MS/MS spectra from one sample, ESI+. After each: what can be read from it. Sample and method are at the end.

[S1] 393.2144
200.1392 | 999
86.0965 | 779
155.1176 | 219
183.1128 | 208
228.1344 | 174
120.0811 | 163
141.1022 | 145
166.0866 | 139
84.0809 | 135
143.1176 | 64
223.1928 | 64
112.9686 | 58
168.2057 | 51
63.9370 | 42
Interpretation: [M+H]+ of C19H28N4O5; a weak lead is Asn-Ile-Phe, CCC(C)C(NC(=O)C(N)CC(N)=O)C(=O)NC(Cc1ccccc1)C(=O)O or something close to it. (p = 0.52). RT = 2.9 min.
Fragment ions: 84.0809: C5H10N+; 86.0965: C5H12N+; 120.0811: C8H10N+; 141.1022: C7H13N2O+; 143.1176: C7H15N2O+; 155.1176: C8H15N2O+; 166.0866: C9H12NO2+; 183.1128: C9H15N2O2+; 200.1392: C9H18N3O2+ (C10H11NO3 lost); 228.1344: C10H18N3O3+ (C9H11NO2 lost)
Chance of each structure for C19H28N4O5 [M+H]+: Asn-Ile-Phe, CCC(C)C(NC(=O)C(N)CC(N)=O)C(=O)NC(Cc1ccccc1)C(=O)O 9%; Asn-Leu-Phe, CC(C)CC(NC(=O)C(N)CC(N)=O)C(=O)NC(Cc1ccccc1)C(=O)O 8%; something else 83%

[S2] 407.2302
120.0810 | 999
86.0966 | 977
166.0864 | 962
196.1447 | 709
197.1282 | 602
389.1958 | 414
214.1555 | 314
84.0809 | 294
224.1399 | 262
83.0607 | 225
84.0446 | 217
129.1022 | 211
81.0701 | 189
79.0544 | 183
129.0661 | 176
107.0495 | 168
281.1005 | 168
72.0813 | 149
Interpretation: [M+H]+ of C20H30N4O5; a weak lead is Gln-Ile-Phe, CCC(C)C(NC(=O)C(N)CCC(N)=O)C(=O)NC(Cc1ccccc1)C(=O)O or something close to it. Likely class: Polypeptides. (p = 0.52). RT = 3.0 min.
Fragment ions: 72.0813: C4H10N+; 79.0544: C6H7+; 81.0701: C6H9+; 83.0607: C4H7N2+; 84.0446: C4H6NO+; 84.0809: C5H10N+; 86.0966: C5H12N+; 107.0495: C7H7O+; 120.0810: C8H10N+; 129.0661: C5H9N2O2+; 129.1022: C6H13N2O+; 166.0864: C9H12NO2+; 196.1447: C10H18N3O+; 197.1282: C10H17N2O2+; 214.1555: C10H20N3O2+ (C10H11NO3 lost); 224.1399: C11H18N3O2+ (C9H13NO3 lost); 281.1005: C12H15N3O5+•; 389.1958: C20H27N3O5+•
Chance of each structure for C20H30N4O5 [M+H]+: Gln-Ile-Phe, CCC(C)C(NC(=O)C(N)CCC(N)=O)C(=O)NC(Cc1ccccc1)C(=O)O 25%; Gln-Leu-Phe, CC(C)CC(NC(=O)C(N)CCC(N)=O)C(=O)NC(Cc1ccccc1)C(=O)O 8%; something else 67%

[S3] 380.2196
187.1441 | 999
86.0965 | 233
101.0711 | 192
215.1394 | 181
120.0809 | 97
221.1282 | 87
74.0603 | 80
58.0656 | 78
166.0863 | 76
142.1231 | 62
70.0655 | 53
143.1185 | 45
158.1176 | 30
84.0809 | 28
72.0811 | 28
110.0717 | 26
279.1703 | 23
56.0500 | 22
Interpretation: [M+H]+ of C19H29N3O5; a weak lead is Thr-Ile-Phe, CCC(C)C(NC(=O)C(N)C(C)O)C(=O)NC(Cc1ccccc1)C(=O)O or something close to it. Likely class: Polypeptides. (p = 0.53). RT = 3.0 min.
Fragment ions: 58.0656: C3H8N+; 70.0655: C4H8N+; 74.0603: C3H8NO+; 86.0965: C5H12N+; 101.0711: C4H9N2O+; 120.0809: C8H10N+; 142.1231: C8H16NO+; 143.1185: C7H15N2O+; 166.0863: C9H12NO2+; 187.1441: C9H19N2O2+ (C10H11NO3 lost); 215.1394: C10H19N2O3+ (C9H11NO2 lost); 221.1282: C12H17N2O2+ (C7H13NO3 lost)
Chance of each structure for C19H29N3O5 [M+H]+: Thr-Ile-Phe, CCC(C)C(NC(=O)C(N)C(C)O)C(=O)NC(Cc1ccccc1)C(=O)O 39%; Thr-Leu-Phe, CC(C)CC(NC(=O)C(N)C(C)O)C(=O)NC(Cc1ccccc1)C(=O)O 7%; something else 54%

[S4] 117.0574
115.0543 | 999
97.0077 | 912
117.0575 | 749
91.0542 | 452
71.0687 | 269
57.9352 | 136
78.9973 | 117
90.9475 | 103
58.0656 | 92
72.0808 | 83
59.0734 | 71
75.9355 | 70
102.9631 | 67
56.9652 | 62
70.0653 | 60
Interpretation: No annotation. RT = 3.0 min

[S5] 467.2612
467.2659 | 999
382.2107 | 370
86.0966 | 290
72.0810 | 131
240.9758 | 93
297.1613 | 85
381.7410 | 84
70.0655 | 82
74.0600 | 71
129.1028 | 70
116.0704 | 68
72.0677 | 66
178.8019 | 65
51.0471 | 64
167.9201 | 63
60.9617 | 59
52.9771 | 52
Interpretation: Small ions: 129.1028 C6H13N2O+, 116.0704 C5H10NO2+, 86.0966 C5H12N+, 74.0600 C3H8NO+, 72.0810 C4H10N+, 70.0655 C4H8N+. RT = 3.0 min

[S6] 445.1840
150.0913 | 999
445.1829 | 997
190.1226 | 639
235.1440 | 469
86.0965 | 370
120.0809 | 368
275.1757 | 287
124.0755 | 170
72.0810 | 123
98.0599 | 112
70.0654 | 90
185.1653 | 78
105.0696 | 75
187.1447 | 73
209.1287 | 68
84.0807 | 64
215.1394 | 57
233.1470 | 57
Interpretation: Small ions: 150.0913 C9H12NO+, 124.0755 C7H10NO+, 120.0809 C8H10N+, 105.0696 C8H9+, 98.0599 C5H8NO+, 86.0965 C5H12N+, 84.0807 C5H10N+, 72.0810 C4H10N+, 70.0654 C4H8N+. RT = 3.0 min

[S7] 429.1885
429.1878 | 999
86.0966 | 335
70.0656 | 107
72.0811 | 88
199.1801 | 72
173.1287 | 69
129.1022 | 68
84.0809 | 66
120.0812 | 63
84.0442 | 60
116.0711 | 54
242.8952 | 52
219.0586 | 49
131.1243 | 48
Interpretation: Small ions: 173.1287 C8H17N2O2+, 129.1022 C6H13N2O+, 120.0812 C8H10N+, 116.0711 C5H10NO2+, 86.0966 C5H12N+, 84.0809 C5H10N+, 84.0442 C4H6NO+, 72.0811 C4H10N+, 70.0656 C4H8N+. Ranked ion formulas (unconfirmed): C20H25N6O5+ 0.36. RT = 3.1 min

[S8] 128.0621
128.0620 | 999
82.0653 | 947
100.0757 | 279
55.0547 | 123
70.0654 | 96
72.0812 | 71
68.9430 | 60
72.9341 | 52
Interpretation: No annotation. RT = 3.1 min

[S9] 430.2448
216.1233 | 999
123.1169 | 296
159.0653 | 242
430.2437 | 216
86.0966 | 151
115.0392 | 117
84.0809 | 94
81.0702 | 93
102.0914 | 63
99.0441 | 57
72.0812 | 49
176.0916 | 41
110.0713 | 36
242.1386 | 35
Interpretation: Likely COC(=O)CCC(=O)OCCN1C(C)(C)CC(OC(=O)CCC(=O)OC)CC1(C)C (C21H35NO8, [M+H]+). Likely class: Carboxylic acids and derivatives. (p = 0.76). RT = 3.1 min.
Fragment ions: 72.0812: C4H10N+; 81.0702: C6H9+; 84.0809: C5H10N+ tetrahydropyridinium (piperidine type); 86.0966: C5H12N+; 99.0441: C5H7O2+; 102.0914: C5H12NO+; 115.0392: C5H7O3+; 123.1169: C9H15+; 159.0653: C7H11O4+; 176.0916: C7H14NO4+; 216.1233: C10H18NO4+; 430.2437: C21H36NO8+ precursor
Chance of each structure for C21H35NO8 [M+H]+: COC(=O)CCC(=O)OCCN1C(C)(C)CC(OC(=O)CCC(=O)OC)CC1(C)C 76%; something else 24%

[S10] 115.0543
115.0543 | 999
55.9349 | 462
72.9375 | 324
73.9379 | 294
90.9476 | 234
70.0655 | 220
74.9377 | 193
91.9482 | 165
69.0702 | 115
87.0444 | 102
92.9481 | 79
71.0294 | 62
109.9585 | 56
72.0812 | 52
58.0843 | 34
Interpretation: Reads as inorganic or metal-containing ion. (p = 0.80). RT = 3.2 min

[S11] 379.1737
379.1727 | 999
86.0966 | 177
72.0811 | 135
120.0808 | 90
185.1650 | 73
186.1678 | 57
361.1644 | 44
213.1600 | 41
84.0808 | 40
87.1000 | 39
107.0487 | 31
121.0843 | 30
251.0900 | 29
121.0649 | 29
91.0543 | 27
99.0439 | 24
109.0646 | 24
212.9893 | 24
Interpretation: Small ions: 121.0649 C8H9O+, 120.0808 C8H10N+, 109.0646 C7H9O+, 107.0487 C7H7O+, 99.0439 C5H7O2+, 91.0543 C7H7+, 86.0966 C5H12N+, 84.0808 C5H10N+, 72.0811 C4H10N+. RT = 3.2 min

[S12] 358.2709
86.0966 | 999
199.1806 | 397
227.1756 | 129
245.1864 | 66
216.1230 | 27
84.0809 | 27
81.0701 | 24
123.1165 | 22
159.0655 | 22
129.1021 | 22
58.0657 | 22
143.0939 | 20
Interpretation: Ion C18H36N3O4+, likely [M+H]+ of C18H35N3O4; structure open. (p = 0.97). RT = 3.2 min.
Fragment ions: 86.0966: C5H12N+; 199.1806: C11H23N2O+ (C7H13NO3 lost); 227.1756: C12H23N2O2+ (C6H13NO2 lost); 245.1864: C12H25N2O3+ (C6H11NO lost)
Chance of each structure for C18H35N3O4 [M+H]+: Leu-leu-leu, CC(C)CC(N)C(=O)NC(CC(C)C)C(=O)NC(CC(C)C)C(=O)O 15%; Ile-Ile-Ile, CCC(C)C(N)C(=O)NC(C(=O)NC(C(=O)O)C(C)CC)C(C)CC 4%; something else 81%

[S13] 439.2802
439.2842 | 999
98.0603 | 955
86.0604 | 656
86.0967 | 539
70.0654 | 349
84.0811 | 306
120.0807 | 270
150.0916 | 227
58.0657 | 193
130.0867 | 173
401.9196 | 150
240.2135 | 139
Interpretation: Ranked ion formulas (unconfirmed): C23H39N2O6+ 0.82. If C23H39N2O6+: fragments: 150.0916 C9H12NO+, 130.0867 C6H12NO2+, 120.0807 C8H10N+, 98.0603 C5H8NO+, 86.0967 C5H12N+, 86.0604 C4H8NO+, 84.0811 C5H10N+, 70.0654 C4H8N+, 58.0657 C3H8N+. RT = 3.2 min

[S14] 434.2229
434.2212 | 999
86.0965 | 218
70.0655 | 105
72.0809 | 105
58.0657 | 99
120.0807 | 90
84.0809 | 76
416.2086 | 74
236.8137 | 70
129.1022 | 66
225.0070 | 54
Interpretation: Ranked ion formulas (unconfirmed): C29H28N3O+ 0.82. If right, neutral C29H27N3O, [M+H]+. If C29H28N3O+: main product ions: 129.1022 C6H13N2O+, 120.0807 C8H10N+, 86.0965 C5H12N+, 84.0809 C5H10N+, 72.0809 C4H10N+, 70.0655 C4H8N+, 58.0657 C3H8N+. RT = 3.3 min

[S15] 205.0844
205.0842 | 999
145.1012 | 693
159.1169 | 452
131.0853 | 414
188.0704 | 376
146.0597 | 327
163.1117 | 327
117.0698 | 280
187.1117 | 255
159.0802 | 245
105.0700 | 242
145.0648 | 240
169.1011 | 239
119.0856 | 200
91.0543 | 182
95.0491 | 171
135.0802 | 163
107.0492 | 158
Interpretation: Small ions: 146.0597 C9H8NO+, 135.0802 C9H11O+, 119.0856 C9H11+, 117.0698 C9H9+, 107.0492 C7H7O+, 105.0700 C8H9+, 95.0491 C6H7O+, 91.0543 C7H7+. RT = 3.3 min

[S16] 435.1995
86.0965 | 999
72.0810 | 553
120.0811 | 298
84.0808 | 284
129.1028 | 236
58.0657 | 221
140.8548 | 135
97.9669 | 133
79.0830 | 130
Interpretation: Ion C18H32N3O7S+, likely [M+H]+ of C18H31N3O7S; structure open. What was isolated is the M+1 isotope of that ion. (p = 0.73). RT = 3.4 min

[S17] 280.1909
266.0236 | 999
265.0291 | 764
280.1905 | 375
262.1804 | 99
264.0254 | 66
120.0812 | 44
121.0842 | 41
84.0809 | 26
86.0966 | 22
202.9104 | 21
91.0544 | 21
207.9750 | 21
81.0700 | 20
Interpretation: Ion formula C16H26NO3+; adduct and structure open. A better scan would help confirm this. Much of the strong signal is not assigned to this ion. RT = 3.4 min

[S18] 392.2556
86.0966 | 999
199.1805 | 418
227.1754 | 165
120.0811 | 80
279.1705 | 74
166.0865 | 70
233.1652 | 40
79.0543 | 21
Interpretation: [M+H]+ of C21H33N3O4; a weak lead is Leu-Leu-Phe, CC(C)CC(N)C(=O)NC(CC(C)C)C(=O)NC(Cc1ccccc1)C(=O)O or something close to it. Likely class: Polypeptides. (p = 0.52). RT = 3.4 min.
Fragment ions: 86.0966: C5H12N+; 120.0811: C8H10N+; 166.0865: C9H12NO2+; 199.1805: C11H23N2O+ (C10H11NO3 lost); 227.1754: C12H23N2O2+ (C9H11NO2 lost); 279.1705: C15H23N2O3+ (C6H11NO lost)
Chance of each structure for C21H33N3O4 [M+H]+: Leu-Leu-Phe, CC(C)CC(N)C(=O)NC(CC(C)C)C(=O)NC(Cc1ccccc1)C(=O)O 21%; Ile-Leu-Phe, CCC(C)C(N)C(=O)NC(CC(C)C)C(=O)NC(Cc1ccccc1)C(=O)O 5%; Leu-Ile-Phe, CCC(C)C(NC(=O)C(N)CC(C)C)C(=O)NC(Cc1ccccc1)C(=O)O 5%; Ile-Ile-Phe, CCC(C)C(N)C(=O)NC(C(=O)NC(Cc1ccccc1)C(=O)O)C(C)CC 4%; something else 65%

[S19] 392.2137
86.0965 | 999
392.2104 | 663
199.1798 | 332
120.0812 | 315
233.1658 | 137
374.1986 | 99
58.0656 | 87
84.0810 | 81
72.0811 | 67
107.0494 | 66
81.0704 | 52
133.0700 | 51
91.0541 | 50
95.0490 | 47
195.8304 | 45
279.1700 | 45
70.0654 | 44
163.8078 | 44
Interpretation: Small ions: 120.0812 C8H10N+, 107.0494 C7H7O+, 91.0541 C7H7+, 86.0965 C5H12N+, 84.0810 C5H10N+, 81.0704 C6H9+, 72.0811 C4H10N+, 58.0656 C3H8N+. RT = 3.4 min

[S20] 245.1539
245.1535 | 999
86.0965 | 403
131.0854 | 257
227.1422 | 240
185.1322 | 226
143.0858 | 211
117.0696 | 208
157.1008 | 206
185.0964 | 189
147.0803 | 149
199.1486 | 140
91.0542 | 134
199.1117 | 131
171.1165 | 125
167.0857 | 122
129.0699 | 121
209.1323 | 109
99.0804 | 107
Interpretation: Neutral losses: H2O to 227.1422, CH2O2 to 199.1486, C2H6O to 199.1117, C2H4O2 to 185.1322. Small ions: 171.1165 C13H15+, 157.1008 C12H13+, 143.0858 C11H11+, 129.0699 C10H9+, 117.0696 C9H9+, 99.0804 C6H11O+, 91.0542 C7H7+, 86.0965 C5H12N+. RT = 3.4 min

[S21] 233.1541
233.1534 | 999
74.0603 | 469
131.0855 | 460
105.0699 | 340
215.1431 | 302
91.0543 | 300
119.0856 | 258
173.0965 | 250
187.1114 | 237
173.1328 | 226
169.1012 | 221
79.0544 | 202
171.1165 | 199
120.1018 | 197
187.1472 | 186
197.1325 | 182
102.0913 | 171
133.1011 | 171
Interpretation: Neutral losses: H2O to 215.1431, 2 H2O to 197.1325, C2H6O to 187.1114, C2H4O2 to 173.1328. Small ions: 173.1328 C13H17+, 171.1165 C13H15+, 119.0856 C9H11+, 105.0699 C8H9+, 91.0543 C7H7+, 79.0544 C6H7+. RT = 3.4 min

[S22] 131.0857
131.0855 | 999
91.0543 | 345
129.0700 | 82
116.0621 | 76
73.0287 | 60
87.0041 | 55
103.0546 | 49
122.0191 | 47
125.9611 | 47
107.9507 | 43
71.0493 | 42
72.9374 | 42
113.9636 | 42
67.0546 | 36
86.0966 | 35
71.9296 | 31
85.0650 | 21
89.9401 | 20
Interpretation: Neutral losses: C2H4 to 103.0546. Small ions: 129.0700 C10H9+, 103.0546 C8H7+, 91.0543 C7H7+. RT = 3.4 min

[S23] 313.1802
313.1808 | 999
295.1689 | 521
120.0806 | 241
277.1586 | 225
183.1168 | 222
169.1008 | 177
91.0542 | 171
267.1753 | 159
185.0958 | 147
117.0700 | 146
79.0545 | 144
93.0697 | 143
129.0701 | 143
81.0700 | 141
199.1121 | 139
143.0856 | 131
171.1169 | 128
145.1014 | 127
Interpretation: Neutral losses: H2O to 295.1689, 2 H2O to 277.1586, CH2O2 to 267.1753. Small ions: 171.1169 C13H15+, 169.1008 C13H13+, 143.0856 C11H11+, 129.0701 C10H9+, 120.0806 C8H10N+, 117.0700 C9H9+, 93.0697 C7H9+, 91.0542 C7H7+, 81.0700 C6H9+, 79.0545 C6H7+. RT = 3.5 min

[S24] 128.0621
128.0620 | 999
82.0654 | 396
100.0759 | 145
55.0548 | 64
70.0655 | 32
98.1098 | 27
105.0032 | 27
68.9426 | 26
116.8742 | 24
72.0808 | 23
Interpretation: Not annotated. RT = 3.5 min

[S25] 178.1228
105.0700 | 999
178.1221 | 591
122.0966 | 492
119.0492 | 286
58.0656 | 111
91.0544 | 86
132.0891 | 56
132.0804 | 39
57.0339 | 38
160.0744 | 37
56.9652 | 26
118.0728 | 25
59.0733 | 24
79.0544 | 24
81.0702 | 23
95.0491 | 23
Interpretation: Likely N-Phenethylpropionamide, CCC(=O)NCCc1ccccc1 (C11H15NO, [M+H]+). Likely class: Benzene and substituted derivatives. (p = 0.75). RT = 3.5 min.
Fragment ions: 58.0656: C3H8N+ (C8H8O lost); 91.0544: C7H7+ benzyl/tropylium; 105.0700: C8H9+ (C3H7NO lost); 119.0492: C8H7O+ (C3H9N lost); 122.0966: C8H12N+ (C3H4O lost); 178.1221: C11H16NO+ precursor
Chance of each structure for C11H15NO [M+H]+: N-Phenethylpropionamide, CCC(=O)NCCc1ccccc1 75%; something else 25%

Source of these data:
Source given for the study: environmental samples
Mass spectrometer: Q Exactive
Method: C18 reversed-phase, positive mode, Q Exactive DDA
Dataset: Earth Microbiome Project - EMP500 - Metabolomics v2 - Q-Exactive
